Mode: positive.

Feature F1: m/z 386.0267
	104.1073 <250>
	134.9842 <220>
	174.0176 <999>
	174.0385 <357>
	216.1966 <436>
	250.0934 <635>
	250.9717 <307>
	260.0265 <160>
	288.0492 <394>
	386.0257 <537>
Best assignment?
Tentatively adenosine 5'-monophosphate, Nc1ncnc2c1ncn2C1OC(COP(=O)(O)O)C(O)C1O (C10H14N5O7P, [M+K]+). RT = 0.7 min.
Chance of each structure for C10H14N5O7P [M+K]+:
- 0.58 adenosine 5'-monophosphate, Nc1ncnc2c1ncn2C1OC(COP(=O)(O)O)C(O)C1O
- 0.05 3'-AMP, Nc1ncnc2c1ncn2C1OC(CO)C(OP(=O)(O)O)C1O
- 0.37 not listed

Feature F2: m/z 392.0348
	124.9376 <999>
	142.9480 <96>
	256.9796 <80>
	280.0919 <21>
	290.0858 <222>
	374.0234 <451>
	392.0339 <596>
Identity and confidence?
Precursor loses H2O to 374.0234. RT = 0.7 min

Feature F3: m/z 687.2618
	85.0290 <39>
	104.1072 <75> C5H14NO+
	136.0756 <104> C8H10NO+
	165.0546 <166> C9H9O3+
	182.0811 <999> C9H12NO3+
	215.7780 <126>
	215.7846 <208>
	221.0183 <28>
	280.0917 <36>
	308.1124 <41> C15H18NO6+
Identity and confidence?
Likely formula C15H21NO8 ([2M+H]+, ion C30H43N2O16+). Another ion of the same compound would help confirm this. RT = 0.7 min

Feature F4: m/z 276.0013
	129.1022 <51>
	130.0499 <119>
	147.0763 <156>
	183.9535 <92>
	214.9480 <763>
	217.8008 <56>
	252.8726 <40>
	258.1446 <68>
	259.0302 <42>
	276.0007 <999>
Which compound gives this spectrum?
No confident match or formula. RT = 0.7 min

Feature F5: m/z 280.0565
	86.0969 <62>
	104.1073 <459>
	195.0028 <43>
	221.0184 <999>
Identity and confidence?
Formula candidates: C14H15ClNOS+ 0.54; C7H16NNaO7P+ 0.23. The first would be C14H14ClNOS as [M+H]+. Under C14H15ClNOS+: peaks explained: 221.0184 C12H10ClS+, 195.0028 C10H8ClS+. RT = 0.7 min

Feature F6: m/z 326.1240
	97.0287 <185> C5H5O2+
	104.1072 <296> C5H14NO+
	136.0756 <192> C8H10NO+
	165.0545 <409> C9H9O3+
	182.0811 <307> C9H12NO3+
	238.9666 <294>
	262.1072 <168> C14H16NO4+
	280.1178 <633> C14H18NO5+
	308.1126 <999> C15H18NO6+
	326.1231 <532> precursor
Best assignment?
[M+H-H2O]+ of C15H21NO8; a weak lead is N-Fructosyl tyrosine, O=C(O)C(Cc1ccc(O)cc1)NCC1(O)OC(CO)C(O)C1O or something close to it. Likely class: Carboxylic acids and derivatives. RT = 0.7 min.
Chance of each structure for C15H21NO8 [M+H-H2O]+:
- 0.24 N-Fructosyl tyrosine, O=C(O)C(Cc1ccc(O)cc1)NCC1(O)OC(CO)C(O)C1O
- 0.12 N-(1-deoxy-fructopyranos-1-yl)-tyrosine betaine, O=C(O)C(Cc1ccc(O)cc1)NCC1(O)OCC(O)C(O)C1O
- 0.08 O=C(O)C(Cc1ccc(O)cc1)NCC(=O)C(O)C(O)C(O)CO
- 0.07 O=C(O)C(Cc1ccc(O)cc1)NC1(CO)OC(CO)C(O)C1O
- 0.49 not listed

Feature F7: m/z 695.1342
	104.1072 <47> C5H14NO+
	136.0617 <999> C5H6N5+
	216.8452 <139>
	216.8518 <139>
	301.9623 <21>
	303.9959 <25>
	348.0699 <646>
	405.9621 <33>
	405.9754 <45>
	493.6818 <22>
What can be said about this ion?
Tentative composition C20H29N10O14P2+. RT = 0.7 min

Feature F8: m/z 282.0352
	104.1073 <80>
	150.0774 <968>
	176.9922 <189> C3H7NaO5P+
	189.9874 <38>
	195.0028 <999> C3H9NaO6P+
	215.9130 <34>
	222.0217 <32>
	223.0225 <215>
	263.9046 <21>
	282.0348 <339> precursor
Identity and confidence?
Tentatively glycero-3-phosphoserine, NC(COP(=O)(O)OCC(O)CO)C(=O)O (C6H14NO8P, [M+Na]+). Likely class: Glycerophospholipids. RT = 0.7 min.
Chance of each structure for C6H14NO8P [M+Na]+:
- 0.66 glycero-3-phosphoserine, NC(COP(=O)(O)OCC(O)CO)C(=O)O
- 0.34 not listed

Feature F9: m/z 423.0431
	176.9922 <456> C3H7NaO5P+
	195.0028 <125> C3H9NaO6P+
	218.1358 <81>
	251.0290 <131> C6H13NaO7P+
	256.9585 <110> C3H8NaO8P2+
	269.0395 <884> C6H15NaO8P+
	330.9951 <326> C6H14NaO10P2+
	349.0053 <102> C6H16NaO11P2+
	405.0317 <99> C9H20NaO12P2+
	423.0424 <999> precursor
Identity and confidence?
[M+Na]+ of C9H22O13P2; a weak lead is bis(glycerophospho)glycerol, O=P(O)(OCC(O)CO)OCC(O)COP(=O)(O)OCC(O)CO or something close to it. Likely class: Organic phosphoric acids and derivatives. RT = 0.8 min.
Chance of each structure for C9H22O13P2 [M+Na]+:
- 0.35 bis(glycerophospho)glycerol, O=P(O)(OCC(O)CO)OCC(O)COP(=O)(O)OCC(O)CO
- 0.20 O=P(O)(OCC(O)CO)OP(=O)(OCC(O)CO)OCC(O)CO
- 0.45 not listed

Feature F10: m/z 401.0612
	98.9845 <95> H4O4P+
	155.0102 <999> C3H8O5P+
	173.0208 <161> C3H10O6P+
	211.0363 <148> C6H12O6P+
	216.0995 <66>
	229.0470 <236> C6H14O7P+
	234.9765 <81> C3H9O8P2+
	247.0575 <100> C6H16O8P+
	291.0026 <94> C6H13O9P2+
	357.1627 <232>
What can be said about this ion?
Tentatively bis(glycerophospho)glycerol, O=P(O)(OCC(O)CO)OCC(O)COP(=O)(O)OCC(O)CO (C9H22O13P2, [M+H]+). RT = 0.8 min.
Chance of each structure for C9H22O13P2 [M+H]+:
- 0.59 bis(glycerophospho)glycerol, O=P(O)(OCC(O)CO)OCC(O)COP(=O)(O)OCC(O)CO
- 0.08 O=P(O)(OCC(O)CO)OP(=O)(OCC(O)CO)OCC(O)CO
- 0.33 not listed

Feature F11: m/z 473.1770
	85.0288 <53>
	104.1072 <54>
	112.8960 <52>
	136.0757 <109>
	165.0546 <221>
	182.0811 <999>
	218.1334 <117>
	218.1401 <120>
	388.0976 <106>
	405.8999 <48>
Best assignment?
Fragments with one fitting formula: 104.1072 C5H14NO+, 85.0288 C4H5O2+. RT = 0.8 min

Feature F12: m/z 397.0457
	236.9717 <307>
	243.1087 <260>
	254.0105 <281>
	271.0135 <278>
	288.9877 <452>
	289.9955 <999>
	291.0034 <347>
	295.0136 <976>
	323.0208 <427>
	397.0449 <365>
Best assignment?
Not annotated. RT = 0.8 min

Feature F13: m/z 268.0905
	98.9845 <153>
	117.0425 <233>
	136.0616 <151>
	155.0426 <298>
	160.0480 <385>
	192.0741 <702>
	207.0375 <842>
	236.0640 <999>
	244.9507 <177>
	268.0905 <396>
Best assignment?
Precursor loses CH4O to 236.0640. RT = 0.8 min

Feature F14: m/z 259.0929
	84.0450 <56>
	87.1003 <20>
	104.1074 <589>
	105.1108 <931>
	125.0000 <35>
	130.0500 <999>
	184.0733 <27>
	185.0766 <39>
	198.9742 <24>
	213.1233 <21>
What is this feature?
Tentative composition C10H15N2O6+. RT = 0.8 min

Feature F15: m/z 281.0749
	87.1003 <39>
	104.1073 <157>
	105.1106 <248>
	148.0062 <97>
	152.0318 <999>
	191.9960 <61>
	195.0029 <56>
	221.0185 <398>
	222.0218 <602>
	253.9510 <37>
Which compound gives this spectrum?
Tentative composition C10H14N2NaO6+. Another ion of the same compound would help confirm this. RT = 0.8 min

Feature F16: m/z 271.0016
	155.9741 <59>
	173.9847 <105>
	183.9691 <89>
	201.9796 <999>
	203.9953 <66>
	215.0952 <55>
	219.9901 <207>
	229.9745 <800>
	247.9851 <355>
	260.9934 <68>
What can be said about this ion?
Likely inorganic or metal-containing ion. RT = 0.8 min

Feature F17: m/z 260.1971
	84.0813 <704> C5H10N+
	88.0398 <896> C3H6NO2+
	104.1073 <999> C5H14NO+
	106.0502 <372> C3H8NO3+
	129.1023 <438> C6H13N2O+
	147.1127 <380> C6H15N2O2+
	167.9796 <370>
	173.0209 <959>
	198.9742 <639>
	260.1967 <713> precursor
Annotation?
Tentative composition C12H26N3O3+. RT = 0.9 min.
Chance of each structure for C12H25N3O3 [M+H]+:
- 0.14 H-Lys-Leu-OH, CC(C)CC(NC(=O)C(N)CCCCN)C(=O)O
- 0.04 leucyllysine, CC(C)CC(N)C(=O)NC(CCCCN)C(=O)O
- 0.82 not listed

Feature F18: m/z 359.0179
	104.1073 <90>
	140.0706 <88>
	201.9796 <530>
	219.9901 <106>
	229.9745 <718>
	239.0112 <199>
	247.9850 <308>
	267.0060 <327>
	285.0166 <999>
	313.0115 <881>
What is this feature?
Likely iron adduct ion: FeC11H15N2O8+. RT = 0.9 min

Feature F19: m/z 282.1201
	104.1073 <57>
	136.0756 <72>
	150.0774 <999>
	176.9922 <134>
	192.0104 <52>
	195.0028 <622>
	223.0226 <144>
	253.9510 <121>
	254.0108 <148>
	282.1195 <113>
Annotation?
Tentative composition C11H16N5O4+. RT = 0.9 min

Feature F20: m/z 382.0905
	193.9693 <122> C2H5KNO7+
	200.9537 <139>
	216.8457 <183>
	216.8524 <167>
	255.0851 <90>
	256.0490 <105> C13H13KO3+•
	267.0949 <370>
	293.0434 <111> C12H14KO6+
	337.1003 <146>
	382.0899 <999> precursor
What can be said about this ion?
Likely formula C15H21NO8 ([M+K]+, ion C15H21KNO8+). Another ion of the same compound would help confirm this. RT = 0.9 min

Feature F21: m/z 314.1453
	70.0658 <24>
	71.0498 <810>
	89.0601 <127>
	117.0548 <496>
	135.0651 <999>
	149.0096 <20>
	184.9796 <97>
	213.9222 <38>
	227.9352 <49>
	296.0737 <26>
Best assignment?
Formula candidates: C11H24NO9+ 0.68. Under C11H24NO9+: main product ions: 135.0651 C5H11O4+, 117.0548 C5H9O3+, 89.0601 C4H9O2+, 71.0498 C4H7O+. RT = 0.9 min

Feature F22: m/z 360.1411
	85.0289 <359> C4H5O2+
	145.0495 <704> C6H9O4+
	163.0600 <282> C6H11O5+
	185.0919 <999> C8H13N2O3+
	213.0869 <451> C9H13N2O4+
	223.0712 <404> C10H11N2O4+
	245.1131 <827> C10H17N2O5+
	260.0204 <613>
	270.1082 <255> C11H16N3O5+
	360.1398 <419> precursor
What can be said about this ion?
Tentative composition C14H22N3O8+. RT = 0.9 min.
Chance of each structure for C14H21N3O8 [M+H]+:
- 0.15 Pro-Asp-Glu, O=C(O)CCC(NC(=O)C(CC(=O)O)NC(=O)C1CCCN1)C(=O)O
- 0.12 Asp-Pro-Glu, NC(CC(=O)O)C(=O)N1CCCC1C(=O)NC(CCC(=O)O)C(=O)O
- 0.04 COC(=O)CC(NC(=O)C1CCCN1C(=O)C(N)CC(=O)O)C(=O)O (in silico)
- 0.69 not listed

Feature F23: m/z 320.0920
	76.0221 <117> C2H6NS+
	88.0220 <309> C3H6NS+
	114.0551 <213> C5H8NO2+
	142.0498 <702> C6H8NO3+
	157.0471 <110>
	162.0218 <418> C5H8NO3S+
	174.0218 <115> C6H8NO3S+
	179.0484 <815> C5H11N2O3S+
	191.0484 <999> C6H11N2O3S+
	274.1183 <198>
Which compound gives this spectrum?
Likely formula C11H17N3O6S ([M+H]+, ion C11H18N3O6S+). Likely class: Carboxylic acids and derivatives. RT = 1.0 min.
Chance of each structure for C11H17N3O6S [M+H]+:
- 0.19 NC(CSCN1C(=O)CCC1C(=O)O)C(=O)NCC(=O)O
- 0.81 not listed

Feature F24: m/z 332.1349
	108.0810 <415> C7H10N+
	116.0708 <215> C5H10NO2+
	136.0617 <266>
	136.0756 <135> C8H10NO+
	152.0705 <506> C8H10NO2+
	170.0810 <128> C8H12NO3+
	185.0920 <72>
	216.8812 <87>
	314.1233 <930> C14H20NO7+
	332.1337 <999> precursor
What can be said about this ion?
Likely formula C14H21NO8 ([M+H]+, ion C14H22NO8+). RT = 1.0 min

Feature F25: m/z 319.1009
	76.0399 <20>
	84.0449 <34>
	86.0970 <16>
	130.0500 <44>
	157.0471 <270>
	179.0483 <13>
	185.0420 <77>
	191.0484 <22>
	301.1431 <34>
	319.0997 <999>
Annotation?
Precursor loses C6H10O5 to 157.0471. Fragments with one fitting formula: 130.0500 C5H8NO3+, 86.0970 C5H12N+, 84.0449 C4H6NO+, 76.0399 C2H6NO2+. RT = 1.0 min

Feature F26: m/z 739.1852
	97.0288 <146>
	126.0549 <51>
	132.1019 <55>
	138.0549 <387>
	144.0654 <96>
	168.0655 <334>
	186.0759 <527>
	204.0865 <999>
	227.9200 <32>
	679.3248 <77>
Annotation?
Formula candidates: C31H35N2O19+ 0.26. Fragments with one fitting formula: 144.0654 C6H10NO3+, 97.0288 C5H5O2+. RT = 1.0 min

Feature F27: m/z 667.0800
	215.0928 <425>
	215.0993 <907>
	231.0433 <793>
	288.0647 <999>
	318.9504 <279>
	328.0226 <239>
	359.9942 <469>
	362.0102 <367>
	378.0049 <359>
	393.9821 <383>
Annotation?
No annotation. RT = 1.0 min

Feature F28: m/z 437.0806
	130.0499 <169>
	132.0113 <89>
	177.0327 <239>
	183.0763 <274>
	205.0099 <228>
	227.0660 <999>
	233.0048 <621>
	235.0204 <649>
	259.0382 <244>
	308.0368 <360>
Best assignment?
Formula candidates: C22H17N2O6S+ 0.22. Precursor loses C5H7NO3 to 308.0368. Fragments with one fitting formula: 130.0499 C5H8NO3+. RT = 1.0 min

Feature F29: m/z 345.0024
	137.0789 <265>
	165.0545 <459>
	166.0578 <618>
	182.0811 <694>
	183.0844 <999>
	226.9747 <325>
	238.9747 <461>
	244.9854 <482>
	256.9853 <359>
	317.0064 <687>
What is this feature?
Precursor loses CO to 317.0064. RT = 1.0 min

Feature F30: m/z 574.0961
	97.0287 <73> C5H5O2+
	136.0617 <999> C5H6N5+
	215.0103 <72>
	215.0160 <379> C3H7N2O9+
	215.0234 <163>
	215.0279 <64>
	217.8244 <51>
	304.3662 <50>
	348.0705 <184>
	428.0361 <179>
Annotation?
Likely formula C16H25N5O14P2 ([M+H]+, ion C16H26N5O14P2+). RT = 1.0 min.
Chance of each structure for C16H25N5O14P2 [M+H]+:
- 0.15 CC1OC(OP(=O)(O)OP(=O)(O)OCC2OC(n3cnc4c(N)ncnc43)C(O)C2O)C(O)C(O)C1O
- 0.14 Nc1ncnc2c1ncn2C1OC(COP(=O)(O)OP(=O)(O)C2OC(CO)C(O)C(O)C2O)C(O)C1O
- 0.13 CC(OP(=O)(OCC1OC(n2cnc3c(N)ncnc32)C(O)C1O)OP(=O)(O)O)C(O)C(O)C(O)C=O
- 0.08 COC1OC(COP(=O)(O)OP(=O)(O)OCC2OC(n3cnc4c(N)ncnc43)C(O)C2O)C(O)C1O
- 0.04 COP(=O)(OCC1OC(n2cnc3c(N)ncnc32)C(O)C1O)OP(=O)(O)OCC1OC(O)C(O)C1O
- 0.46 not listed

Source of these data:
Sample origin: Euploea core
Mass spectrometer: Q Exactive
Study design: Untargeted metabolomics of a gut segment (midgut, MG1) from the butterfly Euploea core.
Project: Euploeacore ECMG1gutsegment untargeted mzxml
MassIVE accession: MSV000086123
